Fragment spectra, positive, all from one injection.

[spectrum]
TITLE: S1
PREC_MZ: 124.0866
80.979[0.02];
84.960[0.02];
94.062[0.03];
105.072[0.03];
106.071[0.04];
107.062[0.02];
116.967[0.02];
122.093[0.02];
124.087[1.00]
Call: Ion formula C6H10N3+; adduct and structure open. This scan alone may not settle the call. Retention 5.7 min.

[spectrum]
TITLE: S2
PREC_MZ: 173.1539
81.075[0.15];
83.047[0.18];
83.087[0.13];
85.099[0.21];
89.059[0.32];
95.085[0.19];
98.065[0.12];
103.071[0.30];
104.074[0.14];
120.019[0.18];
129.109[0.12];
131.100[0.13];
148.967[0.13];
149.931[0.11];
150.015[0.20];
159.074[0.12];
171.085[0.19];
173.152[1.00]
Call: Ion formula C10H21O2+; adduct and structure open. Much of the strong signal is not assigned to this ion. Retention 4.4 min.

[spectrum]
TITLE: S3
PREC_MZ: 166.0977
83.055[0.15];
102.055[0.10];
107.047[0.07];
107.060[0.08] <C6H7N2+ (loss of C2H5NO)>;
108.058[0.10];
115.053[0.10];
120.078[0.10];
122.087[0.12];
123.042[0.06];
124.087[1.00] <C6H10N3+ (loss of C2H2O)>;
125.084[0.08];
132.052[0.06];
151.006[0.10];
162.006[0.10];
166.096[0.91] <C8H12N3O+ (precursor)>
Call: Ion C8H12N3O+, likely [M+H]+ of C8H11N3O; structure open. This scan alone may not settle the call. Retention 6.4 min.

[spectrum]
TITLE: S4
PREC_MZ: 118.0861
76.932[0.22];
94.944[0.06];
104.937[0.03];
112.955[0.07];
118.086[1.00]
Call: Ion formula probably C5H12NO2+. This scan alone may not settle the call. Retention 6.1 min.

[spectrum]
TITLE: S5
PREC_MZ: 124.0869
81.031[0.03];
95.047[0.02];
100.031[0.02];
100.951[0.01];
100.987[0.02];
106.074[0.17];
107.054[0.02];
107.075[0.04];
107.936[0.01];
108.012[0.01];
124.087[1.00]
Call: Ion formula C6H10N3+; adduct and structure open. This scan alone may not settle the call. Retention 5.3 min.

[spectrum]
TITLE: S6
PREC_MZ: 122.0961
79.054[0.08] <C6H7+ (loss of C2H5N)>;
98.020[0.02];
103.053[0.04];
105.041[0.03];
105.070[1.00] <C8H9+ (loss of NH3)>;
106.073[0.11];
107.017[0.02];
122.096[0.38] <C8H12N+ (precursor)>
Call: Ion formula C8H12N+; adduct and structure open. Class: Benzene and substituted derivatives. This scan alone may not settle the call. Retention 4.3 min.

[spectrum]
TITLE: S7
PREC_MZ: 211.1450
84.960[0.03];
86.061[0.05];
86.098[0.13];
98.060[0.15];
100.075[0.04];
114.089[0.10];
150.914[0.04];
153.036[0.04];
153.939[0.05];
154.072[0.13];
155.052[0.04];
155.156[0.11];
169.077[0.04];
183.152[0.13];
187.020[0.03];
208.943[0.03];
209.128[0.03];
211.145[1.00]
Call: [M+H]+ of C11H18N2O2; a weak lead is Cyclo(proline-leucine), CC(C)CC1NC(=O)C2CCCN2C1=O or something close to it. Retention 5.1 min.

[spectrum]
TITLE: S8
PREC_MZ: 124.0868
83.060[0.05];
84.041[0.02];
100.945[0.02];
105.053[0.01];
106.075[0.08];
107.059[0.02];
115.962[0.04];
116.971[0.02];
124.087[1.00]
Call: Ion formula C6H10N3+; adduct and structure open. This scan alone may not settle the call. Retention 6.1 min.

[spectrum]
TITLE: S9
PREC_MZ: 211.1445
82.058[0.03];
86.061[0.05] <C4H8NO+ (loss of C7H11NO)>;
86.096[0.22] <C5H12N+ (loss of C6H7NO2)>;
87.099[0.03];
97.065[0.03] <C6H9O+ (loss of C5H10N2O)>;
98.043[0.03];
98.061[0.03] <C5H8NO+ (loss of C6H11NO)>;
114.092[0.02] <C6H12NO+ (loss of C5H7NO)>;
126.076[0.03];
126.971[0.02];
138.142[0.02];
151.096[0.02];
154.074[0.05];
167.059[0.04];
181.129[0.03];
183.148[0.07] <C10H19N2O+ (loss of CO)>;
190.241[0.03];
211.145[1.00] <C11H19N2O2+ (precursor)>
Call: Ion C11H19N2O2+, likely [M+H]+ of C11H18N2O2; structure open. Class: Carboxylic acids and derivatives. Retention 5.5 min.
Structure candidates for C11H18N2O2 [M+H]+, most likely first: Cyclo(proline-leucine), CC(C)CC1NC(=O)C2CCCN2C1=O, p=0.19; CCCCC1NC(=O)C2CCCN2C1=O, p=0.05; something else, p=0.76

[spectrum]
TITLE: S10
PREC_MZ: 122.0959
79.056[0.02];
95.045[0.03];
103.055[0.03];
105.070[1.00] <C8H9+ (loss of NH3)>;
106.074[0.11];
107.010[0.02];
107.024[0.03];
107.063[0.03];
122.095[0.19] <C8H12N+ (precursor)>
Call: Ion formula C8H12N+; adduct and structure open. Class: Benzene and substituted derivatives. This scan alone may not settle the call. Retention 4.8 min.

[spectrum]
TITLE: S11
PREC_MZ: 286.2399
80.024[0.04];
86.097[1.00] <C5H12N+>;
87.098[0.05];
95.085[0.09] <C7H11+ (loss of C9H21NO3)>;
109.083[0.04];
116.072[0.08] <C5H10NO2+ (loss of C11H22O)>;
132.101[0.93] <C6H14NO2+ (loss of C10H18O)>;
133.103[0.08];
137.144[0.05];
155.143[0.21] <C10H19O+ (loss of C6H13NO2)>;
221.151[0.05];
223.161[0.07];
228.270[0.05];
235.982[0.04];
245.126[0.05];
248.084[0.05];
251.148[0.10];
286.240[0.06] <C16H32NO3+ (precursor)>
Call: Ion C16H32NO3+, likely [M+H]+ of C16H31NO3; structure open. Class: Carboxylic acids and derivatives. This scan alone may not settle the call. Retention 4.6 min.
Structure candidates for C16H31NO3 [M+H]+, most likely first: Leu-C10:0, CCCCCCCCCC(=O)NC(CC(C)C)C(=O)O, p=0.28; 2-(decanoylamino)hexanoic acid, CCCCCCCCCC(=O)NC(CCCC)C(=O)O, p=0.16; something else, p=0.56

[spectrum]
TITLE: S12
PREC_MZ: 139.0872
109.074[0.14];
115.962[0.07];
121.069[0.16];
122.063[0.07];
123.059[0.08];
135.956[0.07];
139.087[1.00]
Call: Ion formula probably C7H11N2O+. This scan alone may not settle the call. Retention 5.1 min.

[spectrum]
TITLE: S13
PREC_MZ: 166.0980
83.061[0.05] <C4H7N2+ (loss of C4H5NO)>;
84.960[0.15];
102.966[0.07];
119.062[0.05] <C7H7N2+ (loss of CH5NO)>;
120.074[0.05];
123.071[0.04];
124.086[1.00] <C6H10N3+ (loss of C2H2O)>;
125.107[0.05];
126.170[0.05];
139.088[0.07];
147.090[0.07];
150.076[0.08];
166.097[0.26] <C8H12N3O+ (precursor)>
Call: Ion C8H12N3O+, likely [M+H]+ of C8H11N3O; structure open. This scan alone may not settle the call. Retention 5.3 min.

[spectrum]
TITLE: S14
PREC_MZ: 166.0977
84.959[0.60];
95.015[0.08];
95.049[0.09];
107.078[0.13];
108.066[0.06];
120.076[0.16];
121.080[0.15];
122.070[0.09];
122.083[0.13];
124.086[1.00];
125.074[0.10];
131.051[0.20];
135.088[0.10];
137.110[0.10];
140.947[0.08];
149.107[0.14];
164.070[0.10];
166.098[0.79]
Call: Ion formula C8H12N3O+; adduct and structure open. This scan alone may not settle the call. Retention 4.8 min.

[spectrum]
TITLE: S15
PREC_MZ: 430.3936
83.049[0.02];
85.100[0.02];
211.077[0.02];
256.048[0.02];
286.113[0.03];
300.076[0.03];
310.196[0.02];
311.296[1.00] <C20H39O2+ (loss of C5H13NO2)>;
312.300[0.11];
312.334[0.03];
316.206[0.02];
430.391[0.74] <C25H52NO4+ (precursor)>
Call: Ion formula probably C25H52NO4+. This scan alone may not settle the call. Retention 5.5 min.
Structure candidates, most likely first: bis(2-hydroxyethyl)-methyl-(2-octadecanoyloxyethyl)azanium, CCCCCCCCCCCCCCCCCC(=O)OCC[N+](C)(CCO)CCO as [M]+, p=0.15; 2-(2-prop-2-enoxyethoxy)ethyl octadecanoate, C=CCOCCOCCOC(=O)CCCCCCCCCCCCCCCCC as [M+NH4]+, p=0.04; something else, p=0.81

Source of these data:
Organism: Escherichia coli
Mass spectrometer: maXis 4G
Study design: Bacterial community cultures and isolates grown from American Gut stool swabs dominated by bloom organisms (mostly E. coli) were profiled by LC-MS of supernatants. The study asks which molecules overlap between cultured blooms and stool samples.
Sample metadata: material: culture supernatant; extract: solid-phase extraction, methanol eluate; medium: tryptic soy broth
Data set: AMG Bloom Attack
